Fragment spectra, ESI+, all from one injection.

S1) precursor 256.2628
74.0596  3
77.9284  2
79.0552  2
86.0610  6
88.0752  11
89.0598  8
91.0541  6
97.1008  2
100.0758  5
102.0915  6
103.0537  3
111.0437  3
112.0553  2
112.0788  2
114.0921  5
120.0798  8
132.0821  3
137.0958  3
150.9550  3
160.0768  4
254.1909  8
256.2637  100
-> Tentative composition C16H34NO+. Retention 797 s.

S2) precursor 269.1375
67.0560  14
72.0888  8
86.9620  9
87.0441  100 C4H7O2+
88.0466  10
91.0533  13
94.0653  10
95.0483  10 C6H7O+
95.0865  9 C7H11+
95.8744  13
98.9838  36
111.0807  10 C7H11O+
113.0971  14 C7H13O+
119.0009  8
121.0643  22 C8H9O+
122.0674  10
135.0819  12
148.9690  9
181.1027  8
183.0916  9
184.1107  9
232.0606  15
-> Tentative composition C14H21O5+. Confidence 0.87. Retention 800 s.

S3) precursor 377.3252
67.0555  12
69.0700  50 C5H9+
71.0858  16 C5H11+
81.0697  20 C6H9+
83.0858  15 C6H11+
85.1015  14 C6H13+
89.0598  100
107.0853  10 C8H11+
125.1321  20 C9H17+
129.0700  10
133.0864  66
143.0826  10
157.1019  14
177.1107  10
195.1047  10
195.1234  38 C8H19O5+
210.1269  10
251.1802  10
253.1945  14
287.1525  21
303.1258  10
375.2501  12
-> Tentative composition C21H45O5+. Likely class: Organooxygen compounds. Confidence 0.65. Retention 800 s.
Structure candidates for C21H44O5 [M+H]+, most likely first: 2-[2-[2-(2-tridecoxyethoxy)ethoxy]ethoxy]ethanol, CCCCCCCCCCCCCOCCOCCOCCOCCO: 0.38 | 2-[2-[2-(2-tridecan-7-yloxyethoxy)ethoxy]ethoxy]ethanol, CCCCCCC(CCCCCC)OCCOCCOCCOCCO: 0.04 | 2-[2-[2-[2-(11-methyldodecoxy)ethoxy]ethoxy]ethoxy]ethanol, CC(C)CCCCCCCCCCOCCOCCOCCOCCO: 0.04 | 2-[2-[2-(2-tridecan-6-yloxyethoxy)ethoxy]ethoxy]ethanol, CCCCCCCC(CCCCC)OCCOCCOCCOCCO: 0.03 | 2-[2-[2-(2-tridecan-5-yloxyethoxy)ethoxy]ethoxy]ethanol, CCCCCCCCC(CCCC)OCCOCCOCCOCCO: 0.03 | other: 0.48

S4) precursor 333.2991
71.0858  29 C5H11+
81.0698  6 C6H9+
85.1007  14 C6H13+
86.1050  6
89.0602  100
93.0704  6 C7H9+
97.0647  12 C6H9O+
97.1005  8 C7H13+
99.1166  10 C7H15+
107.0468  10
107.0785  8
109.0642  9 C7H9O+
111.1186  7
123.1193  11
136.0774  12
149.0601  6
151.0966  43 C6H15O4+
152.0719  7
156.0970  6
226.0176  18
277.8927  6
289.1585  6
-> Ion C19H41O4+, likely [M+H]+ of C19H40O4; structure open. Confidence 0.90. Retention 803 s.
Structure candidates for C19H40O4 [M+H]+, most likely first: 2-[2-(2-tridecoxyethoxy)ethoxy]ethanol, CCCCCCCCCCCCCOCCOCCOCCO: 0.45 | other: 0.55

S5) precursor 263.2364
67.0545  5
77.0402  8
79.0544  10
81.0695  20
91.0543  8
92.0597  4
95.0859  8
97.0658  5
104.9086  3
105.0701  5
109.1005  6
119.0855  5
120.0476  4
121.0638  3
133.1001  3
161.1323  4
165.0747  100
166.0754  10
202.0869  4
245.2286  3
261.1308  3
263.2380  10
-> Tentative composition C18H31O+. This spectrum alone may not be enough to confirm it. Some main peaks are unassigned, so the spectrum may be mixed. Retention 822 s.

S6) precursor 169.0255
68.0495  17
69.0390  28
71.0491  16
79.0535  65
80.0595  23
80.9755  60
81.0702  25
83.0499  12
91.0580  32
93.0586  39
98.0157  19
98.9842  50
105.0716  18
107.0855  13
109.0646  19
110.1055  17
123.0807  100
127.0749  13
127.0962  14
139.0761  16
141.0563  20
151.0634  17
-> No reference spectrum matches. No confident formula. Precursor loses H3PO4 to 71.0491. Retention 827 s.

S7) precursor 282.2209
73.0299  1
81.0696  2
91.0544  2
93.0579  7
94.0652  8 C6H8N+
97.1013  1
106.0653  30 C7H8N+
109.1024  1
116.0609  1
117.0694  3
119.0731  7
133.0890  5
134.0966  97 C9H12N+
135.1003  8
147.1040  1
149.0238  2
150.0252  1
169.0886  2
201.0793  1
210.1275  5 C15H16N+ (loss of C5H12)
211.1362  3
282.2219  100 C20H28N+ precursor
-> [M+H]+ of C20H27N; best candidate, uncertain: N-phenyl-4-(2,4,4-trimethylpentan-2-yl)aniline, CC(C)(C)CC(C)(C)c1ccc(Nc2ccccc2)cc1. Likely class: Benzene and substituted derivatives. Confidence 0.55. Retention 845 s.
Structure candidates for C20H27N [M+H]+, most likely first: N-phenyl-4-(2,4,4-trimethylpentan-2-yl)aniline, CC(C)(C)CC(C)(C)c1ccc(Nc2ccccc2)cc1: 0.55 | DBDPA, CC(C)(C)c1ccc(Nc2ccc(C(C)(C)C)cc2)cc1: 0.10 | 4-(2-methylheptan-2-yl)-N-phenylaniline, CCCCCC(C)(C)c1ccc(Nc2ccccc2)cc1: 0.06 | other: 0.29

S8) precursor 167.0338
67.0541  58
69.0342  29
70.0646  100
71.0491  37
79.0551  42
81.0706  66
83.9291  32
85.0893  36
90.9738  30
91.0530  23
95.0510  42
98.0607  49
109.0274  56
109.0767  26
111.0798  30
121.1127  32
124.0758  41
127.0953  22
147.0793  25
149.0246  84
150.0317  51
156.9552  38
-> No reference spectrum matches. No confident formula. Precursor loses H2O to 149.0246. Fragments with one fitting formula: 79.0551 C6H7+, 69.0342 C4H5O+. Retention 1056 s.

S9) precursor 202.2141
69.0696  6 C5H9+
71.0857  87 C5H11+
72.0889  4
75.9662  2
76.0139  2
76.0762  100 C3H10NO+
79.0544  2
81.0692  2
85.1011  89 C6H13+
86.1029  4
91.0541  6
95.0854  2
97.0650  2
105.0698  3
107.0856  2
109.0649  4
109.1059  2
119.0854  2
145.1013  5
158.9553  2
185.1895  5 C12H25O+ (loss of NH3)
202.2166  86 C12H28NO+ precursor
-> Ion C12H28NO+, likely [M+H]+ of C12H27NO; structure open. Confidence 0.87. Retention 1075 s.

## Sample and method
Species: Penicillium chrysogenum
Acquired on: impact II
Preparation in this study: Fungal extracts analyzed on a Bruker Impact II QTOF mass spectrometer.
Study design: A set of extracts from Amazonian fungal strains (endophytes, soil and sediment fungi) analyzed by LC-MS on an Impact II instrument. Runs are different species, with no treatment groups.
Material: fungal extract
Study: Set of Amazonian fungal strains part 3
MassIVE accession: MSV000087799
